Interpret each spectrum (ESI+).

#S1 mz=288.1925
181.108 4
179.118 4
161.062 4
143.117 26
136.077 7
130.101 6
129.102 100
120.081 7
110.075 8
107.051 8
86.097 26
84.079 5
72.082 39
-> Ion C13H26N3O4+, likely [M+H]+ of C13H25N3O4; structure open. A better scan would help confirm this. (p = 0.93). Eluted at 2.4 min.
Ranked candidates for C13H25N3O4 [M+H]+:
  Gly-Ile-Val, CCC(C)C(NC(=O)CN)C(=O)NC(C(=O)O)C(C)C, p=0.07
  Gly-Val-Ile, CCC(C)C(NC(=O)C(NC(=O)CN)C(C)C)C(=O)O, p=0.05
  something else, p=0.88
Assigned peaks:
  86.097 C5H12N+
  107.051 C7H7O+
  120.081 C8H10N+
  129.102 C6H13N2O+
  136.077 C8H10NO+
  179.118 C10H15N2O+

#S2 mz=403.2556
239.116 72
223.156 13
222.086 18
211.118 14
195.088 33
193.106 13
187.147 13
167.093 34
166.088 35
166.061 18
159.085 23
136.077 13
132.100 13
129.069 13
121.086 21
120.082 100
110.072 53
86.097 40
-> Ion C18H35N4O6+, likely [M+H]+ of C18H34N4O6; structure open. A better scan would help confirm this. (p = 0.83). Eluted at 2.9 min.
Assigned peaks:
  86.097 C5H12N+
  110.072 C5H8N3+
  120.082 C8H10N+
  136.077 C8H10NO+
  166.061 C7H8N3O2+
  166.088 C9H12NO2+
  167.093 C7H11N4O+
  195.088 C8H11N4O2+
  211.118 C8H19O6+
  239.116 C12H17NO4+•

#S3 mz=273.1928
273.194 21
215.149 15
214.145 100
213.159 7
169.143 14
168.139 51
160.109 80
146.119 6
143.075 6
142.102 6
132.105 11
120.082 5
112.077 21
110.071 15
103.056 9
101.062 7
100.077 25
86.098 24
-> Ion C12H25N4O3+, likely [M+H]+ of C12H24N4O3; structure open. Likely class: Carboxylic acids and derivatives. A better scan would help confirm this. (p = 0.92). Eluted at 2.5 min.
Ranked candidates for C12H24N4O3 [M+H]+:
  CCC(C)C(NC(=O)CCCCNC(=N)N)C(=O)O (in silico), p=0.11
  CC(C)CC(NC(=O)CCCCNC(=N)N)C(=O)O (in silico), p=0.07
  something else, p=0.82
Assigned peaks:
  100.077 C5H10NO+
  103.056 C8H7+
  110.071 C5H8N3+
  146.119 C7H16NO2+
  160.109 C6H14N3O2+
  168.139 C10H18NO+
  214.145 C11H20NO3+
  273.194 precursor

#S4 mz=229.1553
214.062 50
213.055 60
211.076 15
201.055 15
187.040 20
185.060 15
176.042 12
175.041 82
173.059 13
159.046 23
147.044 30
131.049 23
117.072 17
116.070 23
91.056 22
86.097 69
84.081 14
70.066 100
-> Ion formula probably C11H21N2O3+. Some main peaks are unassigned, so the spectrum may be mixed. Eluted at 0.8 min.

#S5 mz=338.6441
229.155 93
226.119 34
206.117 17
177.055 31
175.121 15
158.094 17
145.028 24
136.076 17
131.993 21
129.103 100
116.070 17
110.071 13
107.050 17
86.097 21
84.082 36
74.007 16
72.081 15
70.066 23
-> Low-mass fragments fit 129.103 C6H13N2O+, 116.070 C5H10NO2+, 110.071 C5H8N3+, 107.050 C7H7O+, 86.097 C5H12N+, 84.082 C5H10N+, 72.081 C4H10N+, 70.066 C4H8N+. Often a marker: 86.097 (leucine or isoleucine immonium), 84.082 (lysine or pipecolate immonium), 70.066 (proline immonium); isomers are possible. Formula: undetermined. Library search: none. Eluted at 2.4 min.

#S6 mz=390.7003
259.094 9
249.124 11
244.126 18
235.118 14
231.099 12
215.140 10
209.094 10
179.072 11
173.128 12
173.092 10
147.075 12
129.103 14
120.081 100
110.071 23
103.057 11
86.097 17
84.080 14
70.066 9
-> Low-mass fragments fit 173.092 C7H13N2O3+, 129.103 C6H13N2O+, 120.081 C8H10N+, 110.071 C5H8N3+, 86.097 C5H12N+, 84.080 C5H10N+. Often a marker: 120.081 (phenylalanine immonium), 110.071 (histidine immonium), 86.097 (leucine or isoleucine immonium); isomers are possible. Formula: undetermined. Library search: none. Eluted at 2.3 min.

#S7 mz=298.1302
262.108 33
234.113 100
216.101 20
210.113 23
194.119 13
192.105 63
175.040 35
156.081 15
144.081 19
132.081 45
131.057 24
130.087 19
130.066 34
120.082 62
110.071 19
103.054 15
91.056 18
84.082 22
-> Ion C14H20NO6+, likely [M+H]+ of C14H19NO6; structure open. (p = 0.86). Eluted at 0.6 min.
Ranked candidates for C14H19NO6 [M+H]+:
  O=C(O)C(Cc1ccccc1)NCC(=O)C(O)C(O)CO, p=0.22
  O=C(O)C(Cc1ccccc1)NCC1(O)OCC(O)C1O, p=0.18
  O=CC(NC(Cc1ccccc1)C(=O)O)C(O)C(O)CO (in silico), p=0.03
  something else, p=0.57
Assigned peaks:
  84.082 C5H10N+
  103.054 C8H7+
  120.082 C8H10N+
  130.066 C9H8N+
  130.087 C6H12NO2+
  132.081 C9H10N+
  144.081 C10H10N+
  156.081 C11H10N+
  194.119 C11H16NO2+
  210.113 C11H16NO3+
  234.113 C13H16NO3+
  262.108 C14H16NO4+

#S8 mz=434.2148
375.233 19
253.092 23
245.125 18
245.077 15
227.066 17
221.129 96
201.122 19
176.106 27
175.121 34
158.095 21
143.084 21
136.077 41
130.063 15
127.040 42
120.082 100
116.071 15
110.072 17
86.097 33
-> Low-mass fragments fit 136.077 C8H10NO+, 127.040 C6H7O3+, 120.082 C8H10N+, 116.071 C5H10NO2+, 110.072 C5H8N3+, 86.097 C5H12N+. Often a marker: 136.077 (tyrosine immonium), 120.082 (phenylalanine immonium), 110.072 (histidine immonium); isomers are possible. Formula: undetermined. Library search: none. Eluted at 2.7 min.

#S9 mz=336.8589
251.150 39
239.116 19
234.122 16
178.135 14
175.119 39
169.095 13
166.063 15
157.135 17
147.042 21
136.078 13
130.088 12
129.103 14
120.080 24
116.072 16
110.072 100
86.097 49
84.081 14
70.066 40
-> Low-mass fragments fit 129.103 C6H13N2O+, 86.097 C5H12N+, 84.081 C5H10N+, 70.066 C4H8N+. Often a marker: 86.097 (leucine or isoleucine immonium), 70.066 (proline immonium); isomers are possible. Formula: undetermined. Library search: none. Eluted at 2.6 min.

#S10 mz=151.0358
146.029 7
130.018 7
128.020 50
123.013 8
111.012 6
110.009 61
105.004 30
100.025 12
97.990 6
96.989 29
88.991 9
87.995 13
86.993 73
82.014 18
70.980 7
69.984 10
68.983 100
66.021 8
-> Likely magnesium adduct ion: MgC5H7N2O2+. (p = 0.53). Eluted at 0.2 min.

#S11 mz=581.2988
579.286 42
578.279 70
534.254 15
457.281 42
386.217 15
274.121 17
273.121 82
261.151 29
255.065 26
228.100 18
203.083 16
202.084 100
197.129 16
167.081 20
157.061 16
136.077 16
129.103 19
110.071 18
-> Low-mass fragments fit 157.061 C6H9N2O3+, 110.071 C5H8N3+. Often a marker: 110.071 (histidine immonium); isomers are possible. Formula: undetermined. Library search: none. Eluted at 2.9 min.

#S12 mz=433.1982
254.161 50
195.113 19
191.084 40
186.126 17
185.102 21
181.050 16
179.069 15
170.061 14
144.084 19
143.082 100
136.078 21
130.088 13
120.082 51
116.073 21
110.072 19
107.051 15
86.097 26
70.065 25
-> Low-mass fragments fit 143.082 C6H11N2O2+, 120.082 C8H10N+, 86.097 C5H12N+, 70.065 C4H8N+. Often a marker: 120.082 (phenylalanine immonium), 86.097 (leucine or isoleucine immonium), 70.065 (proline immonium); isomers are possible. Formula: undetermined. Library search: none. Eluted at 2.8 min.

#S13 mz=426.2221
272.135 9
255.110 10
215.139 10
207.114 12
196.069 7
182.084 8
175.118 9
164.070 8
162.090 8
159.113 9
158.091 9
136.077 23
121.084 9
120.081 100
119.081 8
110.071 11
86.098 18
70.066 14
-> Low-mass fragments fit 136.077 C8H10NO+, 120.081 C8H10N+, 110.071 C5H8N3+, 70.066 C4H8N+. Often a marker: 136.077 (tyrosine immonium), 120.081 (phenylalanine immonium); isomers are possible. Formula: undetermined. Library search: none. Eluted at 2.5 min.

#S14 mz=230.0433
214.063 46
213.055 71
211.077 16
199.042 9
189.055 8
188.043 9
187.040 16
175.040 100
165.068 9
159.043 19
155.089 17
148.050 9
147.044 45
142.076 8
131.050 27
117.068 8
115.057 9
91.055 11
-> Ion formula probably C10H9NNaO4+. Another ion of the same compound would help confirm this. Eluted at 1.6 min.

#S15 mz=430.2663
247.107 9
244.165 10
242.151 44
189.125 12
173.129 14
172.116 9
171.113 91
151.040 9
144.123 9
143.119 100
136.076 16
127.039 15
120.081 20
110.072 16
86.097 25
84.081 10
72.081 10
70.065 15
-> Low-mass fragments fit 143.119 C7H15N2O+, 136.076 C8H10NO+, 120.081 C8H10N+, 110.072 C5H8N3+, 86.097 C5H12N+, 84.081 C5H10N+, 72.081 C4H10N+, 70.065 C4H8N+. Often a marker: 136.076 (tyrosine immonium), 120.081 (phenylalanine immonium), 110.072 (histidine immonium); isomers are possible. Formula: undetermined. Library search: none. Eluted at 2.7 min.

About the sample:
Organism or sample type: Mus musculus
Acquired on: maXis
This injection: extract: 50% methanol; time: day 15; sex: female; material: feces; method: C18 reverse phase, positive ESI, Bruker maXis Impact; health: unhealthy (Salmonella infected); treatment: Salmonella infection
Data set: SEED - Mouse Fecal Samples
